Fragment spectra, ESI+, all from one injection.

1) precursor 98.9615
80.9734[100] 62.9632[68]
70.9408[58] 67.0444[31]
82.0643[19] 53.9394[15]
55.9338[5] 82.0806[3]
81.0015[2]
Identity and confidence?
Likely inorganic or metal-containing ion. Estimated probability 0.80.

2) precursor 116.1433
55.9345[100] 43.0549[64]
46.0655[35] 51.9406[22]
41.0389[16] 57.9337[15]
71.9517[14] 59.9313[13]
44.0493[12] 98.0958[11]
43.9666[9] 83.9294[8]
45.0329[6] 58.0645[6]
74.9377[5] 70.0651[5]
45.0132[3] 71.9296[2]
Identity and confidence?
Likely formula C7H17N ([M+H]+, ion C7H18N+). Much of the strong signal is not assigned to this ion.

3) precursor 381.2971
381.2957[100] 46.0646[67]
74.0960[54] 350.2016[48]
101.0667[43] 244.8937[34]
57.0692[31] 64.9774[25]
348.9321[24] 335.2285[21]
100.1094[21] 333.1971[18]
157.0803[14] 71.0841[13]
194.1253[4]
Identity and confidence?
Ion formula probably C21H42NaO4+. This spectrum alone may not be enough to confirm it. Much of the strong signal is not assigned to this ion.

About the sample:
Species: Homo sapiens
MS platform: 6545 Q-TOF LC/MS
Project: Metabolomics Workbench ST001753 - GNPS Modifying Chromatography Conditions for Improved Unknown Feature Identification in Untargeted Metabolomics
Tags: GNPS
